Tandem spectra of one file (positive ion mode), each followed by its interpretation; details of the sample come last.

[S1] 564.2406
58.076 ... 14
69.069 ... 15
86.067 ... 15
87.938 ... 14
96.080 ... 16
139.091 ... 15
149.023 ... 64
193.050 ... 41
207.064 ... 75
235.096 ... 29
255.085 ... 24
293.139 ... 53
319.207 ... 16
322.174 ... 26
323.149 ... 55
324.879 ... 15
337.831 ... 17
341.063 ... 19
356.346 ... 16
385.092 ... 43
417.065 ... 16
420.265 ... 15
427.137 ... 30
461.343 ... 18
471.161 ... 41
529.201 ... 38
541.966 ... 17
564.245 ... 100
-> Composition C28H38NO11+; not identified further. This scan alone may not settle the call. RT 15.4 min.

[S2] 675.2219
59.049 ... 6 = C3H7O+
117.054 ... 27 = C5H9O3+
117.091 ... 2
118.058 ... 5
149.023 ... 5 = C8H5O3+
193.049 ... 7 = C10H9O4+
207.063 ... 13 = C9H12NaO4+
217.085 ... 4 = C13H13O3+
220.096 ... 4
227.052 ... 8 = C8H12NaO6+
255.086 ... 6 = C12H15O6+
275.127 ... 3 = C16H19O4+
323.074 ... 9
323.148 ... 23 = C17H23O6+
345.131 ... 4
353.082 ... 4
363.140 ... 29 = C17H24NaO7+
375.140 ... 15 = C18H24NaO7+
421.145 ... 5 = C19H26NaO9+
449.180 ... 3 = C23H29O9+
461.140 ... 65 = C21H26NaO10+
462.146 ... 4
471.166 ... 3 = C16H32NaO14+
491.149 ... 2
559.141 ... 3 = C25H28NaO13+
559.213 ... 29 = C27H36NaO11+
560.217 ... 3
675.223 ... 100 = precursor
-> Likely formula C31H40O15 ([M+Na]+, ion C31H40NaO15+). Estimated probability 0.85. RT 15.4 min.

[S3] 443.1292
121.101 ... 1
149.023 ... 39 = C8H5O3+
171.043 ... 1
189.054 ... 12 = C11H9O3+
193.049 ... 6 = C10H9O4+
233.080 ... 3 = C13H13O4+
341.064 ... 18 = C18H13O7+
345.129 ... 1
359.075 ... 1
369.096 ... 1
385.090 ... 7 = C20H17O8+ loss of C3H6O
399.106 ... 1
403.100 ... 1
443.130 ... 100 = precursor
-> Tentative composition C23H23O9+. Estimated probability 0.90. RT 15.6 min.

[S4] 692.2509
69.069 ... 8 = C5H9+
99.007 ... 3
102.955 ... 2
143.033 ... 5 = C6H7O4+
149.023 ... 34 = C8H5O3+
185.080 ... 30 = C9H13O4+
189.053 ... 2
193.049 ... 38 = C10H9O4+
199.075 ... 6 = C13H11O2+
207.063 ... 5
217.084 ... 5 = C13H13O3+
235.095 ... 4 = C13H15O4+
255.086 ... 8 = C12H15O6+
261.110 ... 4
265.105 ... 3
281.101 ... 100 = C14H17O6+
323.145 ... 2
341.062 ... 6
377.121 ... 81 = C19H21O8+
379.105 ... 2
385.090 ... 31 = C20H17O8+
403.101 ... 7 = C20H19O9+
413.110 ... 2
427.134 ... 3
429.116 ... 30 = C22H21O9+
471.163 ... 17 = C25H27O9+
473.142 ... 34 = C24H25O10+
613.188 ... 7 = C31H33O13+ loss of C2H9NO2
-> Likely formula C33H38O15 ([M+NH4]+, ion C33H42NO15+). This scan alone may not settle the call. Estimated probability 0.78. RT 15.6 min.

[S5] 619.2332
149.023 ... 16 = C8H5O3+
157.083 ... 4 = C6H14NaO3+
189.054 ... 6 = C11H9O3+
193.049 ... 5 = C10H9O4+
207.064 ... 7 = C11H11O4+
208.088 ... 5
249.076 ... 3
255.083 ... 69 = C10H16NaO6+
267.087 ... 3
269.064 ... 3
293.103 ... 3
295.117 ... 17 = C15H19O6+
307.116 ... 22 = C16H19O6+
309.134 ... 3
341.065 ... 2
353.155 ... 11 = C16H26NaO7+
355.080 ... 3
365.157 ... 3 = C17H26NaO7+
385.091 ... 9
387.141 ... 11 = C19H24NaO7+
391.169 ... 3
405.151 ... 13 = C19H26NaO8+
443.135 ... 3
489.171 ... 10 = C23H30NaO10+
503.150 ... 36 = C23H28NaO11+
547.215 ... 38 = C28H35O11+ loss of CH5NaO2
600.312 ... 3
619.234 ... 100 = precursor
-> Tentative composition C29H40NaO13+. Estimated probability 0.59. RT 15.7 min.

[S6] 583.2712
59.049 ... 5 = C3H7O+
69.069 ... 8 = C5H9+
99.007 ... 1
117.018 ... 1
117.091 ... 2
149.023 ... 40 = C8H5O3+
157.049 ... 10 = C7H9O4+
167.033 ... 4 = C8H7O4+
185.080 ... 3
189.054 ... 8 = C11H9O3+
193.048 ... 1
207.064 ... 43 = C11H11O4+
217.085 ... 9 = C13H13O3+
235.096 ... 37 = C13H15O4+
253.106 ... 5 = C13H17O5+
275.127 ... 22 = C16H19O4+
293.137 ... 37 = C16H21O5+
323.148 ... 2
333.167 ... 2
351.179 ... 100 = C19H27O6+
379.188 ... 1
391.137 ... 40 = C20H23O8+
399.678 ... 1
449.179 ... 3
511.156 ... 6
539.225 ... 3
583.276 ... 8 = precursor
-> Likely formula C29H42O12 ([M+H]+, ion C29H43O12+). Another ion of the same compound would help confirm this. Estimated probability 0.85. RT 15.7 min.

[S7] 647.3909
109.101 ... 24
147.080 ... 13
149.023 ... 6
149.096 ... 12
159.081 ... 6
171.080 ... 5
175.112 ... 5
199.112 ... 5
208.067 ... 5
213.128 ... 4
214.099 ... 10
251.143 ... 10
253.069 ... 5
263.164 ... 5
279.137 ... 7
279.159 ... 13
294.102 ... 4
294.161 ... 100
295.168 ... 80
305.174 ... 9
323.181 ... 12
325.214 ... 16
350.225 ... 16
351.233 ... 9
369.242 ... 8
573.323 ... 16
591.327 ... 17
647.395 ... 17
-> Low-mass fragments fit 149.096 C10H13O+, 147.080 C10H11O+, 109.101 C8H13+. RT 15.7 min.

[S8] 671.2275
89.059 ... 3 = C4H9O2+
143.033 ... 2
149.023 ... 6 = C8H5O3+
157.049 ... 2 = C7H9O4+
189.054 ... 3 = C11H9O3+
193.048 ... 3 = C10H9O4+
207.064 ... 2
235.096 ... 2
237.075 ... 2
245.101 ... 2
246.106 ... 1
291.047 ... 22 = C12H12NaO7+
305.098 ... 31 = C14H18NaO6+
341.064 ... 1
389.119 ... 48 = C18H22NaO8+
390.123 ... 2
391.138 ... 10 = C20H23O8+
392.141 ... 18
403.171 ... 58 = C20H28NaO7+
404.176 ... 1
481.089 ... 1
497.141 ... 4
555.145 ... 40 = C26H28NaO12+
556.153 ... 2
599.193 ... 2
613.223 ... 14 = C30H38NaO12+ loss of C2H2O2
617.554 ... 1
671.228 ... 100 = precursor
-> Likely formula C32H40O14 ([M+Na]+, ion C32H40NaO14+). Class: Carboxylic acids and derivatives. Estimated probability 0.86. RT 15.7 min.

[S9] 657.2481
118.042 ... 1
149.020 ... 4 = C6H6NaO3+
157.173 ... 1
193.049 ... 4 = C10H9O4+
207.062 ... 2
234.164 ... 1
277.068 ... 21 = C12H14NaO6+
295.115 ... 1
305.062 ... 4 = C13H14NaO7+
305.098 ... 37 = C14H18NaO6+
306.100 ... 2
360.190 ... 1
375.140 ... 46 = C18H24NaO7+
399.686 ... 1
403.172 ... 55 = C20H28NaO7+
404.178 ... 2
431.155 ... 1
444.039 ... 1
541.177 ... 37
542.169 ... 3
569.201 ... 1
575.148 ... 2
584.191 ... 2
585.193 ... 2
588.309 ... 1
600.224 ... 1
644.251 ... 1
657.251 ... 100 = precursor
-> Likely formula C32H42O13 ([M+Na]+, ion C32H42NaO13+). Estimated probability 0.80. RT 15.7 min.

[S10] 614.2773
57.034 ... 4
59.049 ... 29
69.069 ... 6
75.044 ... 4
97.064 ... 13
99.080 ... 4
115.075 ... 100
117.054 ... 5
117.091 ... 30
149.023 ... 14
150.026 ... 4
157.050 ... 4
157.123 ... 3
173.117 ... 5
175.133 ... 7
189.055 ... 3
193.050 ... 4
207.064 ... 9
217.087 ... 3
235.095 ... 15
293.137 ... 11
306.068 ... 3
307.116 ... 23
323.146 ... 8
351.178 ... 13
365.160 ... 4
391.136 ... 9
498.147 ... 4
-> Low-mass fragments fit 173.117 C9H17O3+, 117.091 C6H13O2+, 117.054 C5H9O3+, 115.075 C6H11O2+, 97.064 C6H9O+, 69.069 C5H9+, 59.049 C3H7O+. RT 15.8 min.

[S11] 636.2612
149.023 ... 67 = C8H5O3+
150.027 ... 14
189.055 ... 23 = C11H9O3+
193.050 ... 45 = C10H9O4+
194.053 ... 11
207.064 ... 42 = C11H11O4+
208.070 ... 14
255.085 ... 11 = C12H15O6+
265.072 ... 11 = C16H11NO3+•
293.102 ... 7
295.117 ... 100 = C15H19O6+
296.120 ... 31
307.116 ... 66 = C16H19O6+
309.134 ... 12
323.148 ... 35 = C17H23O6+
324.154 ... 22
341.064 ... 18 = C18H13O7+
355.082 ... 16
385.091 ... 46 = C20H17O8+
403.101 ... 13 = C20H19O9+
443.133 ... 19
466.715 ... 8
471.168 ... 12
520.188 ... 12
529.210 ... 10
543.184 ... 9 = C28H31O11+ loss of C3H11NO2
621.821 ... 7
636.271 ... 29
-> Likely formula C31H38O13 ([M+NH4]+, ion C31H42NO13+). This scan alone may not settle the call. Estimated probability 0.87. RT 15.9 min.

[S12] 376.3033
71.992 ... 5
74.917 ... 6
89.059 ... 18
93.070 ... 7 = C7H9+
95.085 ... 30 = C7H11+
103.084 ... 6
107.085 ... 18 = C8H11+
109.101 ... 13 = C8H13+
112.860 ... 9
121.100 ... 19 = C9H13+
133.085 ... 14
135.116 ... 100 = C10H15+
149.131 ... 7 = C11H17+
151.096 ... 50 = C6H15O4+
153.127 ... 40 = C10H17O+
173.146 ... 6
191.178 ... 32 = C14H23+
192.823 ... 6
209.189 ... 10
221.254 ... 7
232.170 ... 6
254.791 ... 7
284.067 ... 7
343.197 ... 9
358.233 ... 11
-> Likely formula C20H38O5 ([M+NH4]+, ion C20H42NO5+). Estimated probability 0.86. RT 15.9 min.

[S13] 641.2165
59.917 ... 1
63.091 ... 1
134.856 ... 1
143.001 ... 1
149.023 ... 2 = C8H5O3+
175.111 ... 1
193.049 ... 1
236.231 ... 1
247.756 ... 1
277.067 ... 10 = C12H14NaO6+
293.138 ... 1
303.885 ... 1
375.140 ... 17 = C18H24NaO7+
376.144 ... 1
387.140 ... 6 = C19H24NaO7+
393.149 ... 1
425.085 ... 1
491.147 ... 1
525.135 ... 29 = C25H26NaO11+
526.144 ... 1
541.165 ... 8 = C26H30NaO11+
566.244 ... 1
568.459 ... 1
569.199 ... 10 = C30H33O11+ loss of CH5NaO2
572.113 ... 1
581.235 ... 3
613.272 ... 1
641.217 ... 100 = precursor
-> Likely formula C31H38O13 ([M+Na]+, ion C31H38NaO13+). Estimated probability 0.81. RT 15.9 min.

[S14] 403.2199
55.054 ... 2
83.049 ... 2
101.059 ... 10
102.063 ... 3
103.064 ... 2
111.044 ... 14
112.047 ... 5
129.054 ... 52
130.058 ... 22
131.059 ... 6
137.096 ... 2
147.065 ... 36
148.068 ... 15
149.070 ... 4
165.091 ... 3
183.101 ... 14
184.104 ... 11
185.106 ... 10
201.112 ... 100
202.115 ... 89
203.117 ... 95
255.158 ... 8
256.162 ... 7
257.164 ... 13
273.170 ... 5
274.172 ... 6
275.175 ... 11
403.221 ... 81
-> Probably not a sample metabolite as such: magnesium adduct ion, MgC16H35N4O4S+. Estimated probability 0.52. RT 16.0 min.

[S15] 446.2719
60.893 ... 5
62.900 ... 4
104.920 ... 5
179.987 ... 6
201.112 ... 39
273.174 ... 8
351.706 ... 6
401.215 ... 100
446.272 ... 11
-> Precursor loses C2H7N to 401.215. Formula candidates: C22H40NO8+ 0.48. RT 16.0 min.

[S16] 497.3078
81.069 ... 9 = C6H9+
83.048 ... 9 = C5H7O+
85.064 ... 9 = C5H9O+
93.069 ... 9 = C7H9+
95.049 ... 14 = C6H7O+
107.085 ... 14 = C8H11+
109.064 ... 11 = C7H9O+
109.101 ... 100 = C8H13+
121.100 ... 10 = C9H13+
123.116 ... 14 = C9H15+
127.074 ... 14 = C7H11O2+
135.080 ... 9 = C9H11O+
135.115 ... 11 = C10H15+
137.059 ... 8 = C8H9O2+
145.100 ... 14 = C11H13+
151.111 ... 32 = C10H15O+
153.090 ... 10 = C9H13O2+
155.070 ... 16 = C8H11O3+
159.115 ... 9 = C12H15+
177.162 ... 14 = C13H21+
193.158 ... 36 = C13H21O+
195.136 ... 9 = C12H19O2+
205.122 ... 26 = C13H17O2+
219.173 ... 13 = C15H23O+
221.116 ... 8 = C13H17O3+
229.121 ... 9 = C15H17O2+
237.185 ... 15
263.199 ... 11 = C17H27O2+
-> Likely formula C27H44O8 ([M+H]+, ion C27H45O8+). Estimated probability 0.82. RT 16.0 min.

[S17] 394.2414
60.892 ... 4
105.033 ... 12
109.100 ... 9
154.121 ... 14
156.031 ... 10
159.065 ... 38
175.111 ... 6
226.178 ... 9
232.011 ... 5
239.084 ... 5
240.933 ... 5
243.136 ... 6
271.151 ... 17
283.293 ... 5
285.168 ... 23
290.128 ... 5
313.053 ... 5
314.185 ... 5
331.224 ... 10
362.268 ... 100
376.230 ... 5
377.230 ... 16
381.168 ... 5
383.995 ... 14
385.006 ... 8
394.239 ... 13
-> Tentative composition C18H36NO8+. Another ion of the same compound would help confirm this. RT 16.1 min.

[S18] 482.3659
53.002 ... 1
57.033 ... 54 = C3H5O+
59.049 ... 26 = C3H7O+
69.069 ... 1
81.069 ... 10 = C6H9+
87.043 ... 1
97.064 ... 4 = C6H9O+
99.080 ... 41 = C6H11O+
101.096 ... 10 = C6H13O+
115.075 ... 46 = C6H11O2+
117.091 ... 16 = C6H13O2+
135.101 ... 2
157.122 ... 100 = C9H17O2+
159.137 ... 3
175.132 ... 4 = C9H19O3+
215.163 ... 5 = C12H23O3+
233.175 ... 2
251.185 ... 1
-> Likely formula C24H48O8 ([M+NH4]+, ion C24H52NO8+). Class: Organooxygen compounds. Estimated probability 0.88. RT 16.1 min.
Candidates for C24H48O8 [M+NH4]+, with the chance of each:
C=CCOCC(C)OCC(C)OCC(C)OCC(C)OCC(C)OCC(C)OCC(C)O (in silico) (0.22)
something else (0.78)

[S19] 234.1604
69.070 ... 2 = C5H9+
81.069 ... 3 = C6H9+
83.085 ... 9 = C6H11+
86.060 ... 2 = C4H8NO+
93.069 ... 2 = C7H9+
95.085 ... 3 = C7H11+
97.064 ... 4 = C6H9O+
97.101 ... 8 = C7H13+
100.075 ... 5 = C5H10NO+
107.085 ... 4 = C8H11+
109.101 ... 2 = C8H13+
111.080 ... 4 = C7H11O+
114.091 ... 6 = C6H12NO+
121.101 ... 4 = C9H13+
123.116 ... 2 = C9H15+
125.096 ... 3 = C8H13O+
128.107 ... 5 = C7H14NO+
135.116 ... 2
139.111 ... 2
139.148 ... 1 = C10H19+ loss of C2H6ClNO
142.122 ... 2 = C8H16NO+ loss of C4H9Cl
156.174 ... 1 = C10H22N+ loss of C2H3ClO
163.148 ... 24
181.158 ... 13
198.185 ... 20 = C12H24NO+ loss of HCl
214.041 ... 1
222.045 ... 2
234.161 ... 100 = precursor
-> Tentative composition C12H25ClNO+. Estimated probability 0.79. RT 16.1 min.

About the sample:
Source given for the study: environmental samples
Mass spectrometer: LTQ Orbitrap Elite
Material: bulk seawater dissolved organic matter
Extract: solid phase extraction, PPL 200 mg
Dataset: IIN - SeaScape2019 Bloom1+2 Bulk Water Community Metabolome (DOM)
